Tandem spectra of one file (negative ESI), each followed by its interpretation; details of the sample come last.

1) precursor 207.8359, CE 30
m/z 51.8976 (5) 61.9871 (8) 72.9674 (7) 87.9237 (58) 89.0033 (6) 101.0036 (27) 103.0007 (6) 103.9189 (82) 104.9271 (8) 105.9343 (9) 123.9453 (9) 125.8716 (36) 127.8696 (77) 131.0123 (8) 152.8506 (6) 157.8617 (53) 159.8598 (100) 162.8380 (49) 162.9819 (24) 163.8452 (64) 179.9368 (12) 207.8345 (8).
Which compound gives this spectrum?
Likely inorganic or metal-containing ion. tR 24.9 min.

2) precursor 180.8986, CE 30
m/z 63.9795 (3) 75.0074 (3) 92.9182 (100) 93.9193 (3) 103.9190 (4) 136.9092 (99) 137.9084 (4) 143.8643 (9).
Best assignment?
Likely inorganic or metal-containing ion. tR 25.4 min.

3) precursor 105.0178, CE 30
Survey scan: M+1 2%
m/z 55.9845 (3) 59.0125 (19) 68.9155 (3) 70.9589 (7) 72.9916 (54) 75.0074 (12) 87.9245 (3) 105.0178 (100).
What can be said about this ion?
Mass differences fit CH2O to 75.0074, CH4O to 72.9916, CH2O2 to 59.0125. No confident formula. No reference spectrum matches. tR 25.4 min.

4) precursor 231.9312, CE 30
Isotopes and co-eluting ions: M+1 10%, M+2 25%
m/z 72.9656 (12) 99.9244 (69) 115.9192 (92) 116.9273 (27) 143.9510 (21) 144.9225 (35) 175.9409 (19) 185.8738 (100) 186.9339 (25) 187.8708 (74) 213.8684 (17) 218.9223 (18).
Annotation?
Likely inorganic or metal-containing ion. tR 25.6 min.

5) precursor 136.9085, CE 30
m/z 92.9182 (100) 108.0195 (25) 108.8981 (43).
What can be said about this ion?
Likely inorganic or metal-containing ion. tR 25.7 min.

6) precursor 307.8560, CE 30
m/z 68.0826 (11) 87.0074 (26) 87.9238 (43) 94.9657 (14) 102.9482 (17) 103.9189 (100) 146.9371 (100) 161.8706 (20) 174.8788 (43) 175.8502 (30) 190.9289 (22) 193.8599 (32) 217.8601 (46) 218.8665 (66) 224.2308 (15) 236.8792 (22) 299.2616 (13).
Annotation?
Likely inorganic or metal-containing ion. tR 25.8 min.

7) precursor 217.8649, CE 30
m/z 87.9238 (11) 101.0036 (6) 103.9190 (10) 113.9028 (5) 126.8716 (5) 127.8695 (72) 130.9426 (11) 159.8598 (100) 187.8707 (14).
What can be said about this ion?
Likely inorganic or metal-containing ion. tR 25.9 min.

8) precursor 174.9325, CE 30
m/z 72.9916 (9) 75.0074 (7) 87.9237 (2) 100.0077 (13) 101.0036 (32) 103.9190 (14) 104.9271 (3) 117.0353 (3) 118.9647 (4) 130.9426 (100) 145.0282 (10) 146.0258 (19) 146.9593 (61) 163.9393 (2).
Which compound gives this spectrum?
Likely iron adduct ion: FeC2N4ONa-. tR 25.9 min.

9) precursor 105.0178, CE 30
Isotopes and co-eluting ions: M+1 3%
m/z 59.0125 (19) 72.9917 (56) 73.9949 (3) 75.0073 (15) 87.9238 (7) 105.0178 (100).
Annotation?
Mass differences fit CH2O to 75.0073, CH4O to 72.9917, CH2O2 to 59.0125. No confident formula. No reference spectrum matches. tR 26.0 min.

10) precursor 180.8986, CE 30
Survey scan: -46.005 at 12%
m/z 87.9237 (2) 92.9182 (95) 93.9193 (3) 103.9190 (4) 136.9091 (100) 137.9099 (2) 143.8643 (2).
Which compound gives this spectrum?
Likely inorganic or metal-containing ion. tR 26.0 min.

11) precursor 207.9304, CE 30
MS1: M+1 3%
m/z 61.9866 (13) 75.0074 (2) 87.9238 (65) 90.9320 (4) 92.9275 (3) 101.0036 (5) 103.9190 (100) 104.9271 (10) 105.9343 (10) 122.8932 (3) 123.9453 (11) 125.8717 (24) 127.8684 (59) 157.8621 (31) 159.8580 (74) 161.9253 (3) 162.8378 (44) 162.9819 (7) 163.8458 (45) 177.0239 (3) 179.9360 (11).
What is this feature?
Likely inorganic or metal-containing ion. tR 26.0 min.

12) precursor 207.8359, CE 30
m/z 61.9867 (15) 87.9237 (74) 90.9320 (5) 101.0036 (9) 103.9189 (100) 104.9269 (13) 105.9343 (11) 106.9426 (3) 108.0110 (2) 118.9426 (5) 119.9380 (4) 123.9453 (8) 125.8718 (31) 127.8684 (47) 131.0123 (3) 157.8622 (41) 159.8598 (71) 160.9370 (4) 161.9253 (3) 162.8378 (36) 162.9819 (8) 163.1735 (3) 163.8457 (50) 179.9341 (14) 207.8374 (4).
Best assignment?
Likely inorganic or metal-containing ion. tR 26.0 min.

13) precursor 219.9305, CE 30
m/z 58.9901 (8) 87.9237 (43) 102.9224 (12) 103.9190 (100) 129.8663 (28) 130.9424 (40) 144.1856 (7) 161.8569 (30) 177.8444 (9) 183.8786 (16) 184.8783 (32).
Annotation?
Likely inorganic or metal-containing ion. tR 26.0 min.

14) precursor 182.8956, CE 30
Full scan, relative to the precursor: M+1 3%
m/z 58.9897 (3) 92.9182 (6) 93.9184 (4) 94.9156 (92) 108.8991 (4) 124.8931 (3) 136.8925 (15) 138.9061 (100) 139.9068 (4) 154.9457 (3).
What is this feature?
Likely inorganic or metal-containing ion. tR 26.0 min.

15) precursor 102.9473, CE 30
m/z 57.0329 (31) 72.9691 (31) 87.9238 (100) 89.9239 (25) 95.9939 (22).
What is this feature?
Likely inorganic or metal-containing ion. tR 26.1 min.

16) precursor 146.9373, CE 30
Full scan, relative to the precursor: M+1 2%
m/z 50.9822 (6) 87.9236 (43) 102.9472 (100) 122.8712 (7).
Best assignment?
Likely inorganic or metal-containing ion. tR 26.1 min.

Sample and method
Source: Homo sapiens
Acquired on: Agilent 6545 QTOF
Preparation in this study: Cells washed with PBS, extracted with ice-cold 80% methanol by freeze-thaw cycles, lyophilized; reversed-phase C18 LC with Agilent 6545 QTOF, m/z 100-1200, DDA MS/MS.
Material: breast cancer cells
Strain: MDA-MB-231
Genotype: KDM2B knockdown (shKDM2B)
Extract: 80% methanol
Sample: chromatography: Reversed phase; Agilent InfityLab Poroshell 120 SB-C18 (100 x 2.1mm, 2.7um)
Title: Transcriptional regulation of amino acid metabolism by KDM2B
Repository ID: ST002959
